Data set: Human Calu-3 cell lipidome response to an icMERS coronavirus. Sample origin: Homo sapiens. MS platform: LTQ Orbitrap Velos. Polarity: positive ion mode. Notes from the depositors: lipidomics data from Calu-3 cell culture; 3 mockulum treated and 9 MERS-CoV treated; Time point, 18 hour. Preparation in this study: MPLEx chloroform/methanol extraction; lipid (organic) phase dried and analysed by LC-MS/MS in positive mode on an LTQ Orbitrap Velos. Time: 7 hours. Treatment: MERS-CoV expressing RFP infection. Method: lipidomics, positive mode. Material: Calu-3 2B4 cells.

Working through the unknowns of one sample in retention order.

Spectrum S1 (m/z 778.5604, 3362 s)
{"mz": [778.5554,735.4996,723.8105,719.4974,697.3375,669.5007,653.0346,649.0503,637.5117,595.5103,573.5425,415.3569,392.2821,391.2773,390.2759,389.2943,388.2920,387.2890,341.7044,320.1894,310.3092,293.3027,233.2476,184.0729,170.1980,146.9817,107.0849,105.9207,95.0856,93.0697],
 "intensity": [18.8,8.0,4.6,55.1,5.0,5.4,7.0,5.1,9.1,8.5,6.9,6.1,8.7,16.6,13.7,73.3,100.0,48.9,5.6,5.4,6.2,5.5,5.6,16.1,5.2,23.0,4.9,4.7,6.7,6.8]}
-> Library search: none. No confident formula. Fragments with one fitting formula: 95.0856 C7H11+, 93.0697 C7H9+.

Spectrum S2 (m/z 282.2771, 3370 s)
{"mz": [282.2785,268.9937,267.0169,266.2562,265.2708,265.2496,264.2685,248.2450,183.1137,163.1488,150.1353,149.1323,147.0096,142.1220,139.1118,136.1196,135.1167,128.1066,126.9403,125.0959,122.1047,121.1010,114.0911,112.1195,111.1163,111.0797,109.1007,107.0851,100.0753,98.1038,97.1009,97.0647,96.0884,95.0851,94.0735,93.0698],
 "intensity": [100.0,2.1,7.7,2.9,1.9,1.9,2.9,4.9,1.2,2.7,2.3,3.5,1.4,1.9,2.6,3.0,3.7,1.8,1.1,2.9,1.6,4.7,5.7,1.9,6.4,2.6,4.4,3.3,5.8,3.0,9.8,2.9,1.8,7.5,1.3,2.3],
 "ion": ["C18H36NO+ (precursor)","","","","","","C18H34N+ (loss of H2O)","","","","","C11H17+","","C8H16NO+","C9H15O+","","C10H15+","C7H14NO+","","C8H13O+","","C9H13+","C6H12NO+","","C8H15+","C7H11O+","C8H13+","C8H11+","C5H10NO+","","C7H13+","C6H9O+","","C7H11+","","C7H9+"]}
-> Composition C18H36NO+; not identified further. Confidence 1.00.

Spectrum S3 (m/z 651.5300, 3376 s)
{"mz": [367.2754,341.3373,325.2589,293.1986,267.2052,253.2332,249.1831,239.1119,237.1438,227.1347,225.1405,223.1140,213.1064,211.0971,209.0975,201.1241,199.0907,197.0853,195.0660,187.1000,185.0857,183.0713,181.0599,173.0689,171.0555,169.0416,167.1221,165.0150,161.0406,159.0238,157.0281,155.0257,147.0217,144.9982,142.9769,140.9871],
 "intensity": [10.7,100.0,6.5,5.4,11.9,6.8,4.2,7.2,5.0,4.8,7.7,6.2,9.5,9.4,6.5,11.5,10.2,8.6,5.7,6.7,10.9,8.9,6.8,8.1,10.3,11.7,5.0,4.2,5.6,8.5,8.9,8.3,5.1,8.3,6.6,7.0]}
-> Composition C43H71O4+; not identified further. A better scan would help confirm this. Much of the strong signal is not assigned to this ion.

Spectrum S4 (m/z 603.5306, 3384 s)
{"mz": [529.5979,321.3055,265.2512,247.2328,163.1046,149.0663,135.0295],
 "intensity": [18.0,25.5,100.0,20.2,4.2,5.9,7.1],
 "ion": ["","","C18H33O+","","","",""]}
-> C39H71O4+; most likely C39H72O5 as [M+H-H2O]+. No structure assigned. Class: Glycerolipids. A better scan would help confirm this. Confidence 0.90.

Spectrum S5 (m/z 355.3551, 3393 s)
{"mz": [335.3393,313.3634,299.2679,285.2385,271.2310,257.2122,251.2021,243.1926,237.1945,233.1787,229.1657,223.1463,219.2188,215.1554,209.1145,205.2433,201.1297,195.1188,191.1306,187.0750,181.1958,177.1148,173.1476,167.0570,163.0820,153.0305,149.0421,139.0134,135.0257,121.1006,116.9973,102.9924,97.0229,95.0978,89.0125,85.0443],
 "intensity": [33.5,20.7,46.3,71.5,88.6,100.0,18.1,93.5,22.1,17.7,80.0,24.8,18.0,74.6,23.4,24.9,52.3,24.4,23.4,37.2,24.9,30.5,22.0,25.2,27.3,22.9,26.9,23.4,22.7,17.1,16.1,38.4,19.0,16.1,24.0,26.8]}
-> Composition C23H47O2+; not identified further. A better scan would help confirm this. Much of the strong signal is not assigned to this ion.

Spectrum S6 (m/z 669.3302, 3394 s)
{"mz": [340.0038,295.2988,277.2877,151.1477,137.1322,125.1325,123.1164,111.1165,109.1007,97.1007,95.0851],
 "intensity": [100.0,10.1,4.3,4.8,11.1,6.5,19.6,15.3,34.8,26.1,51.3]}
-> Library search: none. No confident formula. Fragments with one fitting formula: 137.1322 C10H17+, 125.1325 C9H17+, 123.1164 C9H15+, 111.1165 C8H15+, 109.1007 C8H13+, 97.1007 C7H13+, 95.0851 C7H11+.

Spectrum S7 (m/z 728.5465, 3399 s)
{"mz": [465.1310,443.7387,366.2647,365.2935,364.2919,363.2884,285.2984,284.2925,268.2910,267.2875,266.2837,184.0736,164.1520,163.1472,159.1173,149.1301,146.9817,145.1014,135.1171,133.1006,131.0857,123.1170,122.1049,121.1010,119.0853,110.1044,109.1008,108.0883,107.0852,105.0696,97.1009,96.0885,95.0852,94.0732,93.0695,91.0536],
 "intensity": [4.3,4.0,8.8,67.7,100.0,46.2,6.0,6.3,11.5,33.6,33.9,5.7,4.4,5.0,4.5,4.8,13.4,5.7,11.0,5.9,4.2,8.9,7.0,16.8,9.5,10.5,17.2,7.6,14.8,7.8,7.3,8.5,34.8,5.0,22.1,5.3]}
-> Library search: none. No confident formula. Fragments with one fitting formula: 145.1014 C11H13+, 135.1171 C10H15+, 133.1006 C10H13+, 123.1170 C9H15+, 121.1010 C9H13+, 119.0853 C9H11+, 109.1008 C8H13+, 107.0852 C8H11+, 105.0696 C8H9+, 97.1009 C7H13+, 95.0852 C7H11+, 93.0695 C7H9+, 91.0536 C7H7+.

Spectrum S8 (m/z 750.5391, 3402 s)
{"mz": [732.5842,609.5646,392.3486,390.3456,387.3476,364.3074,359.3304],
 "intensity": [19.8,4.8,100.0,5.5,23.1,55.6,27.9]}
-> Ion formula probably C43H77NO7P+. A better scan would help confirm this.
